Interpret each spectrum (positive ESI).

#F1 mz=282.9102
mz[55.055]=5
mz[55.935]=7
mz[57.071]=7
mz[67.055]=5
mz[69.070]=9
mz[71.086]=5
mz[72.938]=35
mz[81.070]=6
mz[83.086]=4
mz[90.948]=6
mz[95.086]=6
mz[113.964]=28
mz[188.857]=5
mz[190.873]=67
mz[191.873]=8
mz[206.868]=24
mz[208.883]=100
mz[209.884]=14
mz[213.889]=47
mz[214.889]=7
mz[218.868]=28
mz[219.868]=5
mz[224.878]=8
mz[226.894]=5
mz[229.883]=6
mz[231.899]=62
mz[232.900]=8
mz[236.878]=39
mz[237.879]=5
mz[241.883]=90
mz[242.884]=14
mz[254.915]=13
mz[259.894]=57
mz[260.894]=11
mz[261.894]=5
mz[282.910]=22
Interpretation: Reads as inorganic or metal-containing ion. Confidence 0.80. RT = 367 s

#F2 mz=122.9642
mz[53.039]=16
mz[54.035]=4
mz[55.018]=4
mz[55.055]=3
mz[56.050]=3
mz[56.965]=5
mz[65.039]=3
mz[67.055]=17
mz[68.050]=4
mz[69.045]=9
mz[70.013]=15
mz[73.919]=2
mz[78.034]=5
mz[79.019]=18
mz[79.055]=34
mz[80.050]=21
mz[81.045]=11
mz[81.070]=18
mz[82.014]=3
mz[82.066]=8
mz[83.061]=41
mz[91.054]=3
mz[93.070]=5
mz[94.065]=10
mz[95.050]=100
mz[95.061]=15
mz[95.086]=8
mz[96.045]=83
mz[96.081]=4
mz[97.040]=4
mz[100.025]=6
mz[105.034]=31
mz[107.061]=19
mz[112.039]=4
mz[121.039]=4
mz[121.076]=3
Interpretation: Unassigned. RT = 367 s

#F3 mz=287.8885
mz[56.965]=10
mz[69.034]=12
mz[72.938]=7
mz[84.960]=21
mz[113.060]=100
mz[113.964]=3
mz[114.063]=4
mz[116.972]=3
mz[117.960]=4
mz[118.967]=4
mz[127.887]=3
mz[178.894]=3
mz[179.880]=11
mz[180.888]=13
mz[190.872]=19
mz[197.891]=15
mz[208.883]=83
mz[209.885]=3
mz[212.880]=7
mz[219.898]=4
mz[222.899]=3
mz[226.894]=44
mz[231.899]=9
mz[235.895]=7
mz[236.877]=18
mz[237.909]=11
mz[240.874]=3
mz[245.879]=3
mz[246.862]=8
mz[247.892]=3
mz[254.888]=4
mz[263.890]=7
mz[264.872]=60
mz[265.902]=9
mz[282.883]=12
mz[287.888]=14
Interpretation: Reads as inorganic or metal-containing ion. Confidence 0.80. RT = 368 s

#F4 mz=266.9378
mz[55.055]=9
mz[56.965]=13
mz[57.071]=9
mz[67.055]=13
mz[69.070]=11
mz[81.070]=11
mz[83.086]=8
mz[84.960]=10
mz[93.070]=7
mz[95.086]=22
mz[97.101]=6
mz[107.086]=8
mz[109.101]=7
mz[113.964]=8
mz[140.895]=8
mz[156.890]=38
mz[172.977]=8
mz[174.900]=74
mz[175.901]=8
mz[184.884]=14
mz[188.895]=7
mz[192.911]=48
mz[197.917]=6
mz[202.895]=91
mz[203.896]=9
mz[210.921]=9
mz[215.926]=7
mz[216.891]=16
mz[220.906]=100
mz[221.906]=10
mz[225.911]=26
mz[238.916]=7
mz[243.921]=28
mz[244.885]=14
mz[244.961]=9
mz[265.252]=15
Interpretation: Reads as inorganic or metal-containing ion. Confidence 0.80. RT = 368 s

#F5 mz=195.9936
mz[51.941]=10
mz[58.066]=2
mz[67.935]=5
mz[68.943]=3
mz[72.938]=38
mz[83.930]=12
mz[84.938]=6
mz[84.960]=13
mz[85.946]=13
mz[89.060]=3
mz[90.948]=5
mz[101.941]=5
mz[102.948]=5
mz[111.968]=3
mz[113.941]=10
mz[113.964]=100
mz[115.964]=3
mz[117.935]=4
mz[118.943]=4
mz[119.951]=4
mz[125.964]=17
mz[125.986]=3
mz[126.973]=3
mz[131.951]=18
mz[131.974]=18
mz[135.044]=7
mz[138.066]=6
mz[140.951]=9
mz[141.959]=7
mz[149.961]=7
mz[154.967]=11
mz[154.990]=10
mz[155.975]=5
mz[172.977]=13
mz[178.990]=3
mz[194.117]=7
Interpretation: Reads as inorganic or metal-containing ion. Confidence 0.80. RT = 368 s

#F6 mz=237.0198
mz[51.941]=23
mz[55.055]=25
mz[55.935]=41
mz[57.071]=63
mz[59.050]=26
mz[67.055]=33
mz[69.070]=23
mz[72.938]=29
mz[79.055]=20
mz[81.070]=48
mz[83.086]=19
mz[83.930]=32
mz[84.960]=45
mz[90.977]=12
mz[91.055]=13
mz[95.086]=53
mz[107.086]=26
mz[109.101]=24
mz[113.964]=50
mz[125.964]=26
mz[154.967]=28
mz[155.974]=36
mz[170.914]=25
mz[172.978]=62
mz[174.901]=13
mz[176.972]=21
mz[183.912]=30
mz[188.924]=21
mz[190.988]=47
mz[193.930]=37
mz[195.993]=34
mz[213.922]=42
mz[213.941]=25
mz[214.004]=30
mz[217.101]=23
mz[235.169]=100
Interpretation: Reads as inorganic or metal-containing ion. This scan alone may not settle the call. Confidence 0.78. RT = 369 s

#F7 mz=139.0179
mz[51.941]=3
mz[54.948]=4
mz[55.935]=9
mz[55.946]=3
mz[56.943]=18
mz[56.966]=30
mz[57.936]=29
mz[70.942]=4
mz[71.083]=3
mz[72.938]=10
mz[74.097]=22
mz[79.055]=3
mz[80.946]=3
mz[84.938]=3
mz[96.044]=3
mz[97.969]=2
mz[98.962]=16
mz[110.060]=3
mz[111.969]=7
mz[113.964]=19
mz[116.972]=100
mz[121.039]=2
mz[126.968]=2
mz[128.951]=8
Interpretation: Reads as inorganic or metal-containing ion. Confidence 0.80. RT = 369 s

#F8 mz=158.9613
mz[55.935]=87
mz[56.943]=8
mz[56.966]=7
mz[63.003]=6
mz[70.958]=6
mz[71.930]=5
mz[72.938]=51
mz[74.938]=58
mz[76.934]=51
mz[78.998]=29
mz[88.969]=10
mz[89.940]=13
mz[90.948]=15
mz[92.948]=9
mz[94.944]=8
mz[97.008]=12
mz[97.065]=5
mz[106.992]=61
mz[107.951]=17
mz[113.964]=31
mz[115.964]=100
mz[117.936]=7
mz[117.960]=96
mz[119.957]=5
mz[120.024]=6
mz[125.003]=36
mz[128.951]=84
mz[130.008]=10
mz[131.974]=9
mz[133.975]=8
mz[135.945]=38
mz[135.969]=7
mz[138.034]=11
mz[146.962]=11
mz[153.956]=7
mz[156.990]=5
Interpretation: Reads as inorganic or metal-containing ion. Confidence 0.80. RT = 370 s

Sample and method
MS platform: Q Exactive
This injection: method: C8 column, positive mode, Q Exactive; run type: blank
Title: Carnitine Heart Slices Positive Mode 452019
Tags: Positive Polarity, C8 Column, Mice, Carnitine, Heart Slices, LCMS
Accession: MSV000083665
